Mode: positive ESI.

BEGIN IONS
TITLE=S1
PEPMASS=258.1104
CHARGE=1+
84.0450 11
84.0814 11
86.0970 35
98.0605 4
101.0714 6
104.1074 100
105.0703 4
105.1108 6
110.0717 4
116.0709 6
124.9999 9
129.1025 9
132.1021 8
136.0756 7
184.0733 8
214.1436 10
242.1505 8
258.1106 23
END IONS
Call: Ion formula probably C8H21NO6P+. Class: Glycerophospholipids. Confidence 0.89. RT = 49 s.
Peaks:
84.0450 C4H6NO+
84.0814 C5H10N+
86.0970 C5H12N+
98.0605 C5H8NO+
104.1074 C5H14NO+
105.0703 C8H9+
116.0709 C5H10NO2+
124.9999 C2H6O4P+
132.1021 C6H14NO2+
136.0756 C8H10NO+
184.0733 C5H15NO4P+ (C3H6O2 lost)
258.1106 precursor

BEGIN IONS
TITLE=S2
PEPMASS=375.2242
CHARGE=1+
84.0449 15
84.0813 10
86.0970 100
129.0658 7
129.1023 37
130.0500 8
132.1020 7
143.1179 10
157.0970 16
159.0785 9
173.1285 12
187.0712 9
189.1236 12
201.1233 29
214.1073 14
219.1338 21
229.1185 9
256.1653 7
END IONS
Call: Likely formula C16H30N4O6 ([M+H]+, ion C16H31N4O6+). Class: Polypeptides. A better scan would help confirm this. Confidence 0.81. RT = 45 s.
Peaks:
84.0449 C4H6NO+
84.0813 C5H10N+
86.0970 C5H12N+
129.0658 C5H9N2O2+
129.1023 C6H13N2O+
130.0500 C5H8NO3+
132.1020 C6H14NO2+
143.1179 C7H15N2O+
157.0970 C7H13N2O2+
173.1285 C8H17N2O2+
187.0712 C7H11N2O4+
189.1236 C8H17N2O3+
201.1233 C9H17N2O3+
214.1073 C10H16NO4+
219.1338 C9H19N2O4+
229.1185 C10H17N2O4+
256.1653 C12H22N3O3+

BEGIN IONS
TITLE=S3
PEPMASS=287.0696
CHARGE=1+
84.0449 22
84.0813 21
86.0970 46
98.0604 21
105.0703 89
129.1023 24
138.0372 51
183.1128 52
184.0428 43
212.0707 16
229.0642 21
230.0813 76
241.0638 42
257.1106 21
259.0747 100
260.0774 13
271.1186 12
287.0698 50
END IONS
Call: Likely formula C11H14N2O5S ([M+H]+, ion C11H15N2O5S+). Confidence 0.75. RT = 42 s.
Peaks:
84.0449 C4H6NO+
84.0813 C5H10N+
86.0970 C5H12N+
98.0604 C5H8NO+
105.0703 C8H9+
138.0372 C7H8NS+
183.1128 C9H15N2O2+
184.0428 C8H10NO2S+
229.0642 C9H13N2O3S+ (C2H2O2 lost)
241.0638 C10H13N2O3S+ (CH2O2 lost)
259.0747 C10H15N2O4S+ (CO lost)
287.0698 precursor

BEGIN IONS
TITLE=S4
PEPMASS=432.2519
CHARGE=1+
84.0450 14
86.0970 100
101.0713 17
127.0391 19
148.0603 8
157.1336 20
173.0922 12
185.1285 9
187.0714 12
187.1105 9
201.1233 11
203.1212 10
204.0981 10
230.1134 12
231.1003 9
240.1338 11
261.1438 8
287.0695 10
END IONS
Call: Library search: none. Ranked ion formulas (unconfirmed): C20H38N3O5S+ (score 0.27, explains 96%). Fragments with one fitting formula: 173.0922 C7H13N2O3+, 157.1336 C8H17N2O+, 127.0391 C6H7O3+, 101.0713 C4H9N2O+, 86.0970 C5H12N+, 84.0450 C4H6NO+. Commonly read as 86.0970 (leucine or isoleucine immonium), though other structures fit. RT = 44 s

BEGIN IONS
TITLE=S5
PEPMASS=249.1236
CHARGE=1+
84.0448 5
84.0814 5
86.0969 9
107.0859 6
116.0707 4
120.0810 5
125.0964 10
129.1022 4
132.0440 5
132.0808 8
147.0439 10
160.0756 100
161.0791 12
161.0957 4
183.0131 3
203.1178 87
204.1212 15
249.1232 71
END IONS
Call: [M+H]+ of C13H16N2O3; best candidate, uncertain: CC(NCCc1c[nH]c2ccc(O)cc12)C(=O)O. Confidence 0.59. RT = 60 s.
Peaks:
84.0448 C4H6NO+
84.0814 C5H10N+
86.0969 C5H12N+
107.0859 C8H11+
120.0810 C8H10N+
125.0964 C8H13O+
129.1022 C6H13N2O+
132.0440 C8H6NO+
132.0808 C9H10N+
147.0439 C9H7O2+
160.0756 C10H10NO+ (C3H7NO2 lost)
203.1178 C12H15N2O+ (CH2O2 lost)
249.1232 precursor
Possible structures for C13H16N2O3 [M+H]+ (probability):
CC(NCCc1c[nH]c2ccc(O)cc12)C(=O)O (0.59)
CC(O)C(=O)NCCc1c[nH]c2ccc(O)cc12 (in silico) (0.05)
not listed (0.36)

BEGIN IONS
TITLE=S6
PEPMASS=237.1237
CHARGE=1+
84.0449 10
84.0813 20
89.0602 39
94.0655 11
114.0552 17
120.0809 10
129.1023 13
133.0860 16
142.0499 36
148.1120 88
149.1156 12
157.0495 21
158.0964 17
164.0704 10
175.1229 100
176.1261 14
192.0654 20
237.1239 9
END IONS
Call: Ion formula C12H17N2O3+; adduct and structure open. Confidence 1.00. RT = 53 s.
Peaks:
84.0449 C4H6NO+
84.0813 C5H10N+
94.0655 C6H8N+
114.0552 C5H8NO2+
120.0809 C8H10N+
129.1023 C6H13N2O+
142.0499 C6H8NO3+ (C6H9N lost)
148.1120 C10H14N+ (C2H3NO3 lost)
158.0964 C11H12N+ (CH5NO3 lost)
164.0704 C9H10NO2+ (C3H7NO lost)
175.1229 C11H15N2+ (CH2O3 lost)
192.0654 C10H10NO3+ (C2H7N lost)
237.1239 precursor
Possible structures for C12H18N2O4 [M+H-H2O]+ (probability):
pyrraline, NC(CCCCn1c(C=O)ccc1CO)C(=O)O (0.25)
not listed (0.75)

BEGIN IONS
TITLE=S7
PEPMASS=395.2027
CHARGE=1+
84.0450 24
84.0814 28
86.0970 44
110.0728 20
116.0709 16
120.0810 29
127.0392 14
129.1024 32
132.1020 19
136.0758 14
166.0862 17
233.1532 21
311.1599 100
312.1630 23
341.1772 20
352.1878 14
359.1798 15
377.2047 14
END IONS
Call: Ion formula probably C16H31N2O9+. Confidence 0.74. RT = 43 s.
Peaks:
84.0450 C4H6NO+
84.0814 C5H10N+
86.0970 C5H12N+
116.0709 C5H10NO2+
120.0810 C8H10N+
127.0392 C6H7O3+
129.1024 C6H13N2O+
132.1020 C6H14NO2+
136.0758 C8H10NO+
166.0862 C9H12NO2+
233.1532 C15H21O2+
311.1599 C15H23N2O5+ (CH8O4 lost)
359.1798 C16H27N2O7+ (2 H2O lost)

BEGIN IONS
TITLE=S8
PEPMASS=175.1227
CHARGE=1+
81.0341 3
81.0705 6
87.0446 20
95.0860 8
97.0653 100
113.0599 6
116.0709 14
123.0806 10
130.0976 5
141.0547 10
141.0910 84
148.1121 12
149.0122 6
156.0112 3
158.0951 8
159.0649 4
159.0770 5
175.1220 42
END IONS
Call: Ion formula probably C11H15N2+. Some main peaks are unassigned, so the spectrum may be mixed. RT = 47 s

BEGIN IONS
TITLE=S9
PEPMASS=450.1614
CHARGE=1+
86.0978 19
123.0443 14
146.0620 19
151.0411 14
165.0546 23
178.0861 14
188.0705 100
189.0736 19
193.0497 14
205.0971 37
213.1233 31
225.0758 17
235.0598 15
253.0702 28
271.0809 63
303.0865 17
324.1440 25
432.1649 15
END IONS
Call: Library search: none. No formula scored well. Fragments with one fitting formula: 123.0443 C7H7O2+. RT = 61 s

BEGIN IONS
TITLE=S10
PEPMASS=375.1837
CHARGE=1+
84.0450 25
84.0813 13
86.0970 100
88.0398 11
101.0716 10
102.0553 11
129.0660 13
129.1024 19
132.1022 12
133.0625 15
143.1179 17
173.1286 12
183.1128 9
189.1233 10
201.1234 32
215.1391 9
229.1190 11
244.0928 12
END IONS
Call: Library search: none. No formula scored well. Fragments with one fitting formula: 173.1286 C8H17N2O2+, 143.1179 C7H15N2O+, 132.1022 C6H14NO2+, 129.1024 C6H13N2O+, 129.0660 C5H9N2O2+, 102.0553 C4H8NO2+, 101.0716 C4H9N2O+, 88.0398 C3H6NO2+, 86.0970 C5H12N+, 84.0813 C5H10N+, 84.0450 C4H6NO+. Commonly read as 86.0970 (leucine or isoleucine immonium), 84.0450 (glutamate or glutamine fragment), though other structures fit. RT = 50 s

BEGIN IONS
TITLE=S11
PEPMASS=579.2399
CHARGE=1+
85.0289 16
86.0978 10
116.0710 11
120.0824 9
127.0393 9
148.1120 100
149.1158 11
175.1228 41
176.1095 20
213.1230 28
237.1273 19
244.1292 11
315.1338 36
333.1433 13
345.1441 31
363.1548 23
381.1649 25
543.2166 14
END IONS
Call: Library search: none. No formula scored well. Fragments with one fitting formula: 148.1120 C10H14N+, 127.0393 C6H7O3+, 116.0710 C5H10NO2+, 85.0289 C4H5O2+. RT = 48 s

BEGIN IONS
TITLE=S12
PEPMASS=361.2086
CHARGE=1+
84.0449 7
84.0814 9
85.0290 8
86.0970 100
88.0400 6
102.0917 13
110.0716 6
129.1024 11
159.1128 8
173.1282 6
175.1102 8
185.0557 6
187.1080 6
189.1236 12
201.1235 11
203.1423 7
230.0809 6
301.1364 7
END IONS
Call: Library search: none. Ranked ion formulas (unconfirmed): C15H29N4O6+ (score 0.14, explains 92%). Fragments with one fitting formula: 129.1024 C6H13N2O+, 102.0917 C5H12NO+, 88.0400 C3H6NO2+, 86.0970 C5H12N+, 85.0290 C4H5O2+, 84.0814 C5H10N+, 84.0449 C4H6NO+. Commonly read as 86.0970 (leucine or isoleucine immonium), though other structures fit. RT = 43 s

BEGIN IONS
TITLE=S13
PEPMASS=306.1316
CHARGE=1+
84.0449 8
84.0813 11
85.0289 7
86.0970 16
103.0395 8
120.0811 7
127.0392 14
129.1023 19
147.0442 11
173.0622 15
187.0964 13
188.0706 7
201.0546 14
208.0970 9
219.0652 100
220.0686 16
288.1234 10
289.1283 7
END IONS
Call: Ion formula probably C16H20NO5+. Confidence 0.76. RT = 64 s.
Peaks:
84.0449 C4H6NO+
84.0813 C5H10N+
85.0289 C4H5O2+
86.0970 C5H12N+
103.0395 C4H7O3+
120.0811 C8H10N+
127.0392 C6H7O3+
147.0442 C9H7O2+
187.0964 C9H15O4+
188.0706 C11H10NO2+
201.0546 C12H9O3+
208.0970 C11H14NO3+ (C5H6O2 lost)
219.0652 C12H11O4+ (C4H9NO lost)
288.1234 C16H18NO4+ (H2O lost)

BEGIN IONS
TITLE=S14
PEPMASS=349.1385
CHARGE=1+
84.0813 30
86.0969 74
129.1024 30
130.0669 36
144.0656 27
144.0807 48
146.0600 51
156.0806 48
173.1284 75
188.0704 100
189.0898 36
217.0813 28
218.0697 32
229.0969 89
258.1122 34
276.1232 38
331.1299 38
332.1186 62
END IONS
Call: Likely formula C17H20N2O6 ([M+H]+, ion C17H21N2O6+). Confidence 0.77. RT = 57 s.
Peaks:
84.0813 C5H10N+
86.0969 C5H12N+
129.1024 C6H13N2O+
144.0656 C6H10NO3+
144.0807 C10H10N+
146.0600 C9H8NO+
156.0806 C11H10N+
188.0704 C11H10NO2+
217.0813 C8H13N2O5+
218.0697 C11H10N2O3+•
229.0969 C13H13N2O2+
258.1122 C15H16NO3+ (C2H5NO3 lost)
276.1232 C15H18NO4+ (C2H3NO2 lost)
331.1299 C17H19N2O5+ (H2O lost)
Possible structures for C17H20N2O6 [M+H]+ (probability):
O=C(O)CCCC(NC(Cc1c[nH]c2ccccc12)C(=O)O)C(=O)O (0.30)
CC(=O)OC(C)C(NC(Cc1c[nH]c2ccccc12)C(=O)O)C(=O)O (0.04)
not listed (0.66)

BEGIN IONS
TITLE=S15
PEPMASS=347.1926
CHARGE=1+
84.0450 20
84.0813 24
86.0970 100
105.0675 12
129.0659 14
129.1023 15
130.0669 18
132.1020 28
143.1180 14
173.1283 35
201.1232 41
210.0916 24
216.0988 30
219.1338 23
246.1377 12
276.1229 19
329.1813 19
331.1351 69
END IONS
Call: Ion formula probably C14H27N4O6+. Confidence 0.84. RT = 44 s.
Peaks:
84.0450 C4H6NO+
84.0813 C5H10N+
86.0970 C5H12N+
129.0659 C5H9N2O2+
129.1023 C6H13N2O+
132.1020 C6H14NO2+
143.1180 C7H15N2O+
173.1283 C8H17N2O2+
201.1232 C9H17N2O3+
216.0988 C8H14N3O4+
219.1338 C9H19N2O4+
329.1813 C14H25N4O5+ (H2O lost)
Possible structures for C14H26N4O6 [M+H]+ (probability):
Gln-Ser-Leu, CC(C)CC(NC(=O)C(CO)NC(=O)C(N)CCC(N)=O)C(=O)O (0.14)
Gln-Ser-Ile, CCC(C)C(NC(=O)C(CO)NC(=O)C(N)CCC(N)=O)C(=O)O (0.10)
Gln-Ile-Ser, CCC(C)C(NC(=O)C(N)CCC(N)=O)C(=O)NC(CO)C(=O)O (0.04)
not listed (0.72)

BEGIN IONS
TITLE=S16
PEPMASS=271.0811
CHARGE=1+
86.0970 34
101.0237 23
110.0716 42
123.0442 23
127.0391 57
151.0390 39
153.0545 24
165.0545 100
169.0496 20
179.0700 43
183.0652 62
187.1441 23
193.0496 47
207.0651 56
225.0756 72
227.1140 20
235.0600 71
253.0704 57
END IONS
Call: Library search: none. No formula scored well. Precursor loses H2O to 253.0704, 2 H2O to 235.0600, CH2O2 to 225.0756, CH2O2 + H2O to 207.0651. Fragments with one fitting formula: 127.0391 C6H7O3+, 123.0442 C7H7O2+, 101.0237 C4H5O3+. RT = 60 s

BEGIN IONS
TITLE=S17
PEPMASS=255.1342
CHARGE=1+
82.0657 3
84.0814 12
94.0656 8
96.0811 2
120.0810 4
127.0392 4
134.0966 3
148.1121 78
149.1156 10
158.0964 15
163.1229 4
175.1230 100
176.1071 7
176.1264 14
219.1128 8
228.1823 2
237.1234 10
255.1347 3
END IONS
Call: [M+H]+ of C12H18N2O4; best candidate, uncertain: pyrraline, NC(CCCCn1c(C=O)ccc1CO)C(=O)O. Class: Carboxylic acids and derivatives. Confidence 0.69. RT = 49 s.
Peaks:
84.0814 C5H10N+
94.0656 C6H8N+
148.1121 C10H14N+
158.0964 C11H12N+ (CH7NO4 lost)
175.1230 C11H15N2+ (CH4O4 lost)
176.1071 C11H14NO+ (CH5NO3 lost)
219.1128 C12H15N2O2+ (2 H2O lost)
237.1234 C12H17N2O3+ (H2O lost)
255.1347 precursor
Possible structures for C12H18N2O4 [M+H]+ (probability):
pyrraline, NC(CCCCn1c(C=O)ccc1CO)C(=O)O (0.69)
NC(CCCCc1cc(CO)[nH]c1C=O)C(=O)O (0.04)
not listed (0.27)

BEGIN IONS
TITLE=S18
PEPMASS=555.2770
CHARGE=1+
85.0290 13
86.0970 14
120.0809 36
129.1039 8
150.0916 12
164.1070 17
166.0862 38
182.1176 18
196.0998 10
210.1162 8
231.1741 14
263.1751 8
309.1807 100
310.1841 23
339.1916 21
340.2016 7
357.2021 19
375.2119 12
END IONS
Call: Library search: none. No formula scored well. Fragments with one fitting formula: 150.0916 C9H12NO+, 120.0809 C8H10N+, 86.0970 C5H12N+, 85.0290 C4H5O2+. Commonly read as 120.0809 (phenylalanine immonium), though other structures fit. RT = 52 s

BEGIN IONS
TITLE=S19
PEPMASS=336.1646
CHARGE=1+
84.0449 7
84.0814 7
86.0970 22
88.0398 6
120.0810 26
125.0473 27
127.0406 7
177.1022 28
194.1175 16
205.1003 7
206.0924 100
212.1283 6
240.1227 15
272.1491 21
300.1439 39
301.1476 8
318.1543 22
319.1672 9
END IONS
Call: Likely formula C14H25NO8 ([M+H]+, ion C14H26NO8+). Confidence 0.77. RT = 51 s.
Peaks:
84.0449 C4H6NO+
84.0814 C5H10N+
86.0970 C5H12N+
88.0398 C3H6NO2+
120.0810 C8H10N+
125.0473 C6H7NO2+•
194.1175 C11H16NO2+
212.1283 C11H18NO3+
240.1227 C12H18NO4+ (C2H8O4 lost)
272.1491 C13H22NO5+ (CH2O2 + H2O lost)
300.1439 C14H22NO6+ (2 H2O lost)
318.1543 C14H24NO7+ (H2O lost)

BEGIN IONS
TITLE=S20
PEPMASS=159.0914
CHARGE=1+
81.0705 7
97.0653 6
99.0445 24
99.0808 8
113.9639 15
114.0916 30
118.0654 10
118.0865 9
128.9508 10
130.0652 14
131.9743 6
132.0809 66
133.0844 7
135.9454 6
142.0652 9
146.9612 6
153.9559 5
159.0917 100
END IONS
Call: Likely formula C10H10N2 ([M+H]+, ion C10H11N2+). Confidence 0.89. RT = 63 s.
Peaks:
81.0705 C6H9+ (C4H2N2 lost)
118.0654 C8H8N+ (C2H3N lost)
130.0652 C9H8N+ (CH3N lost)
132.0809 C9H10N+ (HCN lost)
142.0652 C10H8N+ (NH3 lost)
159.0917 precursor
Possible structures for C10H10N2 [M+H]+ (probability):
2-(1H-indol-3-yl)ethanimine, N=CCc1c[nH]c2ccccc12 (0.35)
1,2,3,4-tetrahydropyrrolo[2,3-b]indole, c1ccc2c3c([nH]c2c1)NCC3 (0.05)
not listed (0.60)

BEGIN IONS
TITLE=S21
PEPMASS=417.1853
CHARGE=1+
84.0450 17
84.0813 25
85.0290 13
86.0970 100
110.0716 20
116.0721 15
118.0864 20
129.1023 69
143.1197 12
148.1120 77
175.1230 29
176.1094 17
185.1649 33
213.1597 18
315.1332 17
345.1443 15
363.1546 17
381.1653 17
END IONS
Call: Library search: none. Ranked ion formulas (unconfirmed): C18H29N2O9+ (score 0.09, explains 84%). Precursor loses 2 H2O to 381.1653, 3 H2O to 363.1546. Fragments with one fitting formula: 148.1120 C10H14N+, 129.1023 C6H13N2O+, 118.0864 C5H12NO2+, 86.0970 C5H12N+, 85.0290 C4H5O2+, 84.0813 C5H10N+, 84.0450 C4H6NO+. Commonly read as 86.0970 (leucine or isoleucine immonium), 84.0813 (lysine or pipecolate immonium), 84.0450 (glutamate or glutamine fragment), though other structures fit. RT = 52 s

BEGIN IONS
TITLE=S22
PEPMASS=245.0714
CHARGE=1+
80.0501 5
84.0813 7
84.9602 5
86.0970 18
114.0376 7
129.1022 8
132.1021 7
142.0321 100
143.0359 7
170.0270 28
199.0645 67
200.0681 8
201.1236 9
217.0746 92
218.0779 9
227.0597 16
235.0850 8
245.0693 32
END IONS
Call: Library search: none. Ranked ion formulas (unconfirmed): C8H13N4O3S+ (score 0.41, explains 76%). Fragments with one fitting formula: 129.1022 C6H13N2O+, 86.0970 C5H12N+, 84.0813 C5H10N+, 80.0501 C5H6N+. Commonly read as 86.0970 (leucine or isoleucine immonium), though other structures fit. RT = 59 s

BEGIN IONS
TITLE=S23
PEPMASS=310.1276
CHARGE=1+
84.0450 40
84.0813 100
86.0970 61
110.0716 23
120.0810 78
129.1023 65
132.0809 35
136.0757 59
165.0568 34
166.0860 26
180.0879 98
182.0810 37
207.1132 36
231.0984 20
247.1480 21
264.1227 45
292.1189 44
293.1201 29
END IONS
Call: Likely formula C15H19NO6 ([M+H]+, ion C15H20NO6+). Confidence 0.72. RT = 53 s.
Peaks:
84.0450 C4H6NO+
84.0813 C5H10N+
86.0970 C5H12N+
120.0810 C8H10N+
132.0809 C9H10N+
136.0757 C8H10NO+
165.0568 C12H7N+•
166.0860 C9H12NO2+
182.0810 C9H12NO3+
264.1227 C14H18NO4+ (CH2O2 lost)
292.1189 C15H18NO5+ (H2O lost)
Possible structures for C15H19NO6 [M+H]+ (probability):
CC(CCC(=O)O)C(=O)NC(Cc1ccc(O)cc1)C(=O)O (0.15)
not listed (0.85)

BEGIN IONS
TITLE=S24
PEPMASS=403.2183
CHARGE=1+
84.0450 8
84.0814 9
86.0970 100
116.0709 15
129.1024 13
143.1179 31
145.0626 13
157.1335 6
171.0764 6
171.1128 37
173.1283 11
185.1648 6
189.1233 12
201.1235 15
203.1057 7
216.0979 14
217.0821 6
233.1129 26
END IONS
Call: Ion formula probably C17H31N4O7+. This spectrum alone may not be enough to confirm it. Confidence 0.62. RT = 42 s.
Peaks:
84.0450 C4H6NO+
84.0814 C5H10N+
86.0970 C5H12N+
116.0709 C5H10NO2+
129.1024 C6H13N2O+
143.1179 C7H15N2O+
145.0626 C8H7N3+•
157.1335 C8H17N2O+
171.0764 C7H11N2O3+
171.1128 C8H15N2O2+
173.1283 C8H17N2O2+
185.1648 C10H21N2O+
189.1233 C8H17N2O3+
201.1235 C9H17N2O3+
216.0979 C8H14N3O4+
217.0821 C8H13N2O5+
233.1129 C9H17N2O5+

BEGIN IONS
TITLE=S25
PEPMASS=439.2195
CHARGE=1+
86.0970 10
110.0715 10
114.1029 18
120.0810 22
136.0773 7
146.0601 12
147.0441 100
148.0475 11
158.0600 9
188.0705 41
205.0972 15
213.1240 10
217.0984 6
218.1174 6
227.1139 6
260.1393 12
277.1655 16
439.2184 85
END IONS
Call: Likely formula C20H30N4O7 ([M+H]+, ion C20H31N4O7+). A better scan would help confirm this. Confidence 0.87. RT = 64 s.
Peaks:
86.0970 C5H12N+
110.0715 C5H8N3+
114.1029 C5H12N3+
120.0810 C8H10N+
146.0601 C9H8NO+
147.0441 C9H7O2+
158.0600 C10H8NO+
188.0705 C11H10NO2+
205.0972 C11H13N2O2+
213.1240 C10H17N2O3+
217.0984 C12H13N2O2+
218.1174 C13H16NO2+
227.1139 C9H15N4O3+
260.1393 C14H18N3O2+
277.1655 C14H21N4O2+
439.2184 precursor
Possible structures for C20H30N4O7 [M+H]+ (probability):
N=C(N)NCCCCNC(=O)C=Cc1ccc(OC2OC(CO)C(O)C(O)C2O)cc1 (in silico) (0.17)
not listed (0.83)

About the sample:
Source given for the study: environmental samples
MS platform: Q-Exactive
Preparation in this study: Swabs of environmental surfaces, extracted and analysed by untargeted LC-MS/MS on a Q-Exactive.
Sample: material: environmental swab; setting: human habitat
Title: MS Human Habitat Group 2
Tags: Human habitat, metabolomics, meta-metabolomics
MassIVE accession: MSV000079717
